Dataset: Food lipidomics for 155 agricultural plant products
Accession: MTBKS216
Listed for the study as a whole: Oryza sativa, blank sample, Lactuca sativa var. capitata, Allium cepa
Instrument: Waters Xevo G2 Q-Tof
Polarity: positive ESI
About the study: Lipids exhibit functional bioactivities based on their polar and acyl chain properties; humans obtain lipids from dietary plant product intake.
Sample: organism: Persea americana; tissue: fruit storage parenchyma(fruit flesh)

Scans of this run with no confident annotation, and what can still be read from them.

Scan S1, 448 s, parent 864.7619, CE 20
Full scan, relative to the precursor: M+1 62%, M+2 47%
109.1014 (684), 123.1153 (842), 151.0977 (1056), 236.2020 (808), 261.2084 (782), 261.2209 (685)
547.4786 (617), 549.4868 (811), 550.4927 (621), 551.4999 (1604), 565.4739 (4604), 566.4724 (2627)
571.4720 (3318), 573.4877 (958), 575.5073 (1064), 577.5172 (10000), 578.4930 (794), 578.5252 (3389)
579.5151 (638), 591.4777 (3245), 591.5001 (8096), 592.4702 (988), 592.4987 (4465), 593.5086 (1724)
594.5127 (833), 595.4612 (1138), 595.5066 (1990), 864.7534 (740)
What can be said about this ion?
Best ion formula, uncertain: C53H102NO7+. A better scan would help confirm this.
Peak assignments: 109.1014 = C8H13+ | 236.2020 = C15H26NO+ | 261.2209 = C18H29O+ | 549.4868 = C35H65O4+ | 551.4999 = C35H67O4+ | 565.4739 = C34H63NO5+• | 575.5073 = C37H67O4+ | 577.5172 = C37H69O4+ | 591.5001 = C37H67O5+

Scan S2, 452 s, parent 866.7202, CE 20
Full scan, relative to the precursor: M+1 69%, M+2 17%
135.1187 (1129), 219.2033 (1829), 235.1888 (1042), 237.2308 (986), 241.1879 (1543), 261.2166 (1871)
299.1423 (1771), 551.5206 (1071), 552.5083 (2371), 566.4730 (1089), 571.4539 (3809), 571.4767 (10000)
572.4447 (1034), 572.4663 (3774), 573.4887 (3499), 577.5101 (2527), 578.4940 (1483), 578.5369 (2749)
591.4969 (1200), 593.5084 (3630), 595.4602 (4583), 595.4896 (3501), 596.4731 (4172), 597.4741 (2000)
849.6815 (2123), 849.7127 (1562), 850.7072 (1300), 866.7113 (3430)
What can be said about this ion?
Composition C55H96NO6+; not identified further.

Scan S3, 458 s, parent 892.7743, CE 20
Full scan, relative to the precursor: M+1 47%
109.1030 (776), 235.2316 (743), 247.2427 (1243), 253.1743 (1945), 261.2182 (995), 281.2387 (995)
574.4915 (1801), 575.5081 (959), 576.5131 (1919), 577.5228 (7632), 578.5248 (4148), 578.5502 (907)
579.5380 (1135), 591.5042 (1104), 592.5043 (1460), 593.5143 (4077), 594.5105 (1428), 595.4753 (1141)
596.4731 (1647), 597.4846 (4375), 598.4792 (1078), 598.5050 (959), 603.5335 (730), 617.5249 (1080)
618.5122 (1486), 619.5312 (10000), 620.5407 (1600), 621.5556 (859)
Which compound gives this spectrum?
Formula: undetermined. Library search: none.

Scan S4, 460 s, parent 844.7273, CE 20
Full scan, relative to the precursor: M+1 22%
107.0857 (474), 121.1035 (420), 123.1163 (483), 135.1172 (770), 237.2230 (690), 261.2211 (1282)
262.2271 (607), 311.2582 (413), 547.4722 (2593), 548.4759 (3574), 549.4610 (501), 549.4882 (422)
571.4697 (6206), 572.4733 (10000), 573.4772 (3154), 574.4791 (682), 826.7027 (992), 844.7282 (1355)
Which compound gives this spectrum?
Best ion formula, uncertain: C53H96NO6+. What was isolated is the M+2 isotope of that ion.

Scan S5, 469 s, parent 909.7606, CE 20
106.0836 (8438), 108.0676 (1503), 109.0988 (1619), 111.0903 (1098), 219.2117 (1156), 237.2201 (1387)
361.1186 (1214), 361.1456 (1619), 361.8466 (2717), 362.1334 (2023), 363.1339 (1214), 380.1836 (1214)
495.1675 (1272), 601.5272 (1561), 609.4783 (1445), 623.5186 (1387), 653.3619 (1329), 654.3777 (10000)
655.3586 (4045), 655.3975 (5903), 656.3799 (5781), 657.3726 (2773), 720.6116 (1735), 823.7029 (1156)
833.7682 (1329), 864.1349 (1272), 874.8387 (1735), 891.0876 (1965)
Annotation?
Composition C57H101N2O6+; not identified further. This ion alone may not settle the call. Much of the strong signal is not assigned to this ion.

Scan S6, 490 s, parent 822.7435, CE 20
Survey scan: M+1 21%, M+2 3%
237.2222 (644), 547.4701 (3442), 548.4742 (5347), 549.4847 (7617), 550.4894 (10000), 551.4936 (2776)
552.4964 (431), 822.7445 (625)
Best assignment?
Composition C51H98NO6+; not identified further. What was isolated is the M+2 isotope of that ion.

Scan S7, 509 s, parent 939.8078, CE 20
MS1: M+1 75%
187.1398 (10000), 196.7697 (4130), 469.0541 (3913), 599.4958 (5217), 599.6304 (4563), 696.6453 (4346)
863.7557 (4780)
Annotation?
Composition C59H107N2O6+; not identified further. This ion alone may not settle the call.

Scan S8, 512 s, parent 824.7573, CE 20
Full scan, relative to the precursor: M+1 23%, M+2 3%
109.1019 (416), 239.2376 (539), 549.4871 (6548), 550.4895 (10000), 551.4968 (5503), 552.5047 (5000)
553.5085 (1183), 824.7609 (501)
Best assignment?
Composition C51H100NO6+; not identified further. What was isolated is the M+2 isotope of that ion.

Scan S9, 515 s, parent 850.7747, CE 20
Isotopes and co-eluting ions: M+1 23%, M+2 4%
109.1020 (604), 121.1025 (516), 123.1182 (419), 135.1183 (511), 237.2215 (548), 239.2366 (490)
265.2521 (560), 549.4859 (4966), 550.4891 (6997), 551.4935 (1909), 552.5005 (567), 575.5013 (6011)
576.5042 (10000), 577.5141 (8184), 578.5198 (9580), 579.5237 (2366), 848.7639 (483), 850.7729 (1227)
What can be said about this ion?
Composition C53H102NO6+; not identified further. What was isolated is the M+2 isotope of that ion.

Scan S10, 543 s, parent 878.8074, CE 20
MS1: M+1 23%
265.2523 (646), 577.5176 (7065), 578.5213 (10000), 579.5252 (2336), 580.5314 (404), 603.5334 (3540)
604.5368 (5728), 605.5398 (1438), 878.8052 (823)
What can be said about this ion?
Composition C55H106NO6+; not identified further. What was isolated is the M+2 isotope of that ion.

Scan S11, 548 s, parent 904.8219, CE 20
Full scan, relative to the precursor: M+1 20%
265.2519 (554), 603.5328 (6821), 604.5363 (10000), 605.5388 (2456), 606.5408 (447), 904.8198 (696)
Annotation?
Composition C57H108NO6+; not identified further. What was isolated is the M+2 isotope of that ion.

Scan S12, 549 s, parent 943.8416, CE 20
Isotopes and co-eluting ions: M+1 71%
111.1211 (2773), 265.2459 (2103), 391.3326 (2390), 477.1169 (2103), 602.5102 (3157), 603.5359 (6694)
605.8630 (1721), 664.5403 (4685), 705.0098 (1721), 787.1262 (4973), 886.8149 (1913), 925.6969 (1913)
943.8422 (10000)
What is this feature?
Composition C59H111N2O6+; not identified further. This ion alone may not settle the call.

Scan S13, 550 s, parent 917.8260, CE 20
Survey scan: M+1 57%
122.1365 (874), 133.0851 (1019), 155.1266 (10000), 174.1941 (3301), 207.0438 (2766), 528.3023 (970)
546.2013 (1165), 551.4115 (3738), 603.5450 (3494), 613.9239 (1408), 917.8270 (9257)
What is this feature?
Composition C57H109N2O6+; not identified further. This ion alone may not settle the call.

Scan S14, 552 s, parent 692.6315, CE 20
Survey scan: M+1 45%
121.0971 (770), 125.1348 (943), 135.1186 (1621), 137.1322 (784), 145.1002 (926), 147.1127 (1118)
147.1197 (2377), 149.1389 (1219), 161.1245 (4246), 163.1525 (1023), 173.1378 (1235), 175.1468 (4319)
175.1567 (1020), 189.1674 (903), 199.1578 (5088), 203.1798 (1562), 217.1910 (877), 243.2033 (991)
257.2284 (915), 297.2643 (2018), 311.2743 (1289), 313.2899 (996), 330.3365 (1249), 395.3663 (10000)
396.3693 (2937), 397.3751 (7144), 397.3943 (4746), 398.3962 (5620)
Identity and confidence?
Best ion formula, uncertain: C47H82NO2+.

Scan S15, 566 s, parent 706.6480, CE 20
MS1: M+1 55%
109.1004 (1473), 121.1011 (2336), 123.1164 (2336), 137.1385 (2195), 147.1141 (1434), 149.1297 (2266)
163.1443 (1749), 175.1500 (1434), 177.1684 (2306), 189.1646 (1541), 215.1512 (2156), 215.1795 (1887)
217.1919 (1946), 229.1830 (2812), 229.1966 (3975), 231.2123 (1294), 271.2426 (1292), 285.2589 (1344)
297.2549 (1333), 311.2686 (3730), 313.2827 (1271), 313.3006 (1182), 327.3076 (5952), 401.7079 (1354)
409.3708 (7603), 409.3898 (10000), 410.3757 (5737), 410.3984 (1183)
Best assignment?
Best ion formula, uncertain: C48H84NO2+.
Peak assignments: 109.1004 = C8H13+ | 189.1646 = C14H21+ | 215.1795 = C16H23+ | 229.1830 = C16H23N+• | 229.1966 = C17H25+ | 231.2123 = C17H27+ | 271.2426 = C20H31+ | 285.2589 = C21H33+ | 409.3708 = C29H47N+• | 410.3757 = C29H48N+ | 410.3984 = C26H52NO2+

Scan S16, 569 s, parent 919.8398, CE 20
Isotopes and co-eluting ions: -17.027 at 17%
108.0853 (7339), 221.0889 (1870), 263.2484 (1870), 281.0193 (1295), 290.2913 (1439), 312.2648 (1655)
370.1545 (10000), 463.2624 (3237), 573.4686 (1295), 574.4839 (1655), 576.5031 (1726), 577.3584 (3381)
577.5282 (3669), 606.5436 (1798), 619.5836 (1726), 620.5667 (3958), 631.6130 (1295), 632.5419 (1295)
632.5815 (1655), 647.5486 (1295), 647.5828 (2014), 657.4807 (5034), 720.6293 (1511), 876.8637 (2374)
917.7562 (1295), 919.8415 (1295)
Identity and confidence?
Composition C57H111N2O6+; not identified further. This ion alone may not settle the call.

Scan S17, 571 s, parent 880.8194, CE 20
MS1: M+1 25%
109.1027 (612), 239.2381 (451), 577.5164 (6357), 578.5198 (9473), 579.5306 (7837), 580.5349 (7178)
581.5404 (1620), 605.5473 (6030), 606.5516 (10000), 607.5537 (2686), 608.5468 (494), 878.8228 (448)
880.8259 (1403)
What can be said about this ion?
Composition C55H108NO6+; not identified further. What was isolated is the M+2 isotope of that ion.

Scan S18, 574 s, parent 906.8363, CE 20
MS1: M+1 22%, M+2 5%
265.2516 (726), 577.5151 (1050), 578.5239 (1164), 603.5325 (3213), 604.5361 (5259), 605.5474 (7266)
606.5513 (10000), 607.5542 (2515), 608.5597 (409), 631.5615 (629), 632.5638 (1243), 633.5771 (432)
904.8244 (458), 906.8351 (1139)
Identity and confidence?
Composition C57H110NO6+; not identified further. What was isolated is the M+2 isotope of that ion.

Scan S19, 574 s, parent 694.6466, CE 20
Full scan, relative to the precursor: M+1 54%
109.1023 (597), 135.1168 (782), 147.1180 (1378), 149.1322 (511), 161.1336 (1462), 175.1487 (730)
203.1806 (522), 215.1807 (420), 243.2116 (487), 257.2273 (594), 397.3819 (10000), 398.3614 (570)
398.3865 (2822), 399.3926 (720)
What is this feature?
Tentatively SE 29:1/18:2, CCCCCC=CCC=CCCCCCCCC(=O)OC1CCC2(C)C(=CCC3C2CCC2(C)C(C(C)CCC(CC)C(C)C)CCC32)C1 or a related isomer (C47H80O2, [M+NH4]+). Likely class: Steroids and steroid derivatives.
Peak assignments: 149.1322 = C11H17+ | 161.1336 = C12H17+ | 175.1487 = C13H19+ | 203.1806 = C15H23+ | 215.1807 = C16H23+ | 243.2116 = C18H27+ | 257.2273 = C19H29+ | 397.3819 = C29H49+
Ranked candidates for C47H80O2 [M+NH4]+: SE 29:1/18:2, CCCCCC=CCC=CCCCCCCCC(=O)OC1CCC2(C)C(=CCC3C2CCC2(C)C(C(C)CCC(CC)C(C)C)CCC32)C1, p=0.51 | other, p=0.49
